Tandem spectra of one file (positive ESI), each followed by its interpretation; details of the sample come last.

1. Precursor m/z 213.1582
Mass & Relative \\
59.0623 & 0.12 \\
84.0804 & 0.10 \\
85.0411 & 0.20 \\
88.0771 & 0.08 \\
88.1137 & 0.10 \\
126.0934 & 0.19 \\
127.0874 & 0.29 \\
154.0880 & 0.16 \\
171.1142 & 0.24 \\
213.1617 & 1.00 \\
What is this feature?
By mass alone: 88.0771 C4H10NO+, 84.0804 C5H10N+. Commonly read as 84.0804 (lysine or pipecolate immonium), though other structures fit. Retention time: 18.0 min.

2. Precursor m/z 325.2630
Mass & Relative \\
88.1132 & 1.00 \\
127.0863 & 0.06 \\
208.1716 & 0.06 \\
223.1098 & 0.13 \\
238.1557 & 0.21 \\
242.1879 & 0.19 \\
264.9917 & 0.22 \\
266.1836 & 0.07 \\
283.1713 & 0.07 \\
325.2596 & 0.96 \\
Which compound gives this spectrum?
By mass alone: 88.1132 C5H14N+. Retention time: 15.3 min.

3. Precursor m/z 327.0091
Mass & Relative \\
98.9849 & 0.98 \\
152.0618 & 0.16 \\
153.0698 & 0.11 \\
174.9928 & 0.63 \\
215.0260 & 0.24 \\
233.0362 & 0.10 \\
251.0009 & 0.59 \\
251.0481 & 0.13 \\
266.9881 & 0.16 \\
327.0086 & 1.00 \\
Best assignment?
Ion C9H19Cl3O4P+, likely [M+H]+ of C9H18Cl3O4P; structure open. Retention time: 15.3 min.

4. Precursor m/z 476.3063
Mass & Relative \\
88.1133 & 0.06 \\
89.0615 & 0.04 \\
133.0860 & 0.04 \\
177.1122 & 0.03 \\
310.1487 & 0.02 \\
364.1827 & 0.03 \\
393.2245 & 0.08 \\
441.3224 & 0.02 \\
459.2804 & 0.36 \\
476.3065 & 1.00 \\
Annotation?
Neutral losses: NH3 to 459.2804. By mass alone: 88.1133 C5H14N+. Retention time: 17.4 min.

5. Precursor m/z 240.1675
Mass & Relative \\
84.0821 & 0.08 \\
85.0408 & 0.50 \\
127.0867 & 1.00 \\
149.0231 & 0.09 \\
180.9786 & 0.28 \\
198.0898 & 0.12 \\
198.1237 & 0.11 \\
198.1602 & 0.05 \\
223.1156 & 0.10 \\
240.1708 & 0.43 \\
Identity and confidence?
Unassigned. Retention time: 16.4 min.

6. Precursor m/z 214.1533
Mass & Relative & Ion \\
84.0849 & 0.06 &  \\
85.0415 & 0.14 &  \\
113.0355 & 0.45 & C4H5N2O2+ \\
127.0860 & 0.31 & C6H11N2O+ (C4H9NO lost) \\
130.0960 & 0.06 &  \\
154.1327 & 0.05 &  \\
155.0823 & 0.39 & C7H11N2O2+ (C3H9N lost) \\
172.1092 & 0.07 & C7H14N3O2+ (C3H6 lost) \\
197.1289 & 0.89 & C10H17N2O2+ (NH3 lost) \\
214.1556 & 1.00 & C10H20N3O2+ (precursor) \\
What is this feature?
Ion C10H20N3O2+, likely [M+H]+ of C10H19N3O2; structure open. Confidence 0.77. Retention time: 18.1 min.

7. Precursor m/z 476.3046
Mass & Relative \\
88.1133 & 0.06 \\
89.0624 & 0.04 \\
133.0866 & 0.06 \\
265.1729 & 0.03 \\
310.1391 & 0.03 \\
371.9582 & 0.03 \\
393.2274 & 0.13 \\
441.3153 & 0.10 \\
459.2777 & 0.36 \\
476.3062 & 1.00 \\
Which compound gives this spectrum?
Neutral losses: NH3 to 459.2777. By mass alone: 88.1133 C5H14N+. Retention time: 15.8 min.

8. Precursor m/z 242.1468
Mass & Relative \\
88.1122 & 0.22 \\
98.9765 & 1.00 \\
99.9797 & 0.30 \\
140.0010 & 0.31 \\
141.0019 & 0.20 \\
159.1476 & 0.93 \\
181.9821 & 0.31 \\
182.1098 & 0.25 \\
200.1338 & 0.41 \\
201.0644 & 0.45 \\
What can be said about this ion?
By mass alone: 88.1122 C5H14N+. Retention time: 18.1 min.

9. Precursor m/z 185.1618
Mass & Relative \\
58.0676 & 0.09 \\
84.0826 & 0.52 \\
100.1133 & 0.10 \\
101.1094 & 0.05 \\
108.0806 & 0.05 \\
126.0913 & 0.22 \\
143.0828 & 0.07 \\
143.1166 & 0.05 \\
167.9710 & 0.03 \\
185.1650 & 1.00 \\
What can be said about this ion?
Unassigned. Retention time: 17.2 min.

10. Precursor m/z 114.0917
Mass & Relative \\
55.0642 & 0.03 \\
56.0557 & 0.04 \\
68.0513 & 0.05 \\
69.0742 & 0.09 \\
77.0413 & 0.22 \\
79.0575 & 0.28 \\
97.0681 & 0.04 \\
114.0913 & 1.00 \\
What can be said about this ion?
The ion is C6H12NO+. This scan alone may not settle the call. Retention time: 18.4 min.

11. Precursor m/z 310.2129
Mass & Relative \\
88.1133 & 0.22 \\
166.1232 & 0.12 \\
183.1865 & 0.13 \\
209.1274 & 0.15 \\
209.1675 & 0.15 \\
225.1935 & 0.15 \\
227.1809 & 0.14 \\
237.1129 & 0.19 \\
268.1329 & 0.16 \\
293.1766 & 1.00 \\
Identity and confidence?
By mass alone: 88.1133 C5H14N+. Retention time: 14.2 min.

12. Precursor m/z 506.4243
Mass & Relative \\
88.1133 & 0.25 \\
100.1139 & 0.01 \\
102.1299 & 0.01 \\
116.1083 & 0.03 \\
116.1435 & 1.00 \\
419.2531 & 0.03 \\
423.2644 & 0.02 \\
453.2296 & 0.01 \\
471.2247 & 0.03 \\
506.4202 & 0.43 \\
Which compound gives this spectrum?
By mass alone: 116.1435 C7H18N+, 88.1133 C5H14N+. Ranked ion formulas (unconfirmed): C31H56NO4+ 0.39; C28H60NO4S+ 0.15. Retention time: 17.1 min.

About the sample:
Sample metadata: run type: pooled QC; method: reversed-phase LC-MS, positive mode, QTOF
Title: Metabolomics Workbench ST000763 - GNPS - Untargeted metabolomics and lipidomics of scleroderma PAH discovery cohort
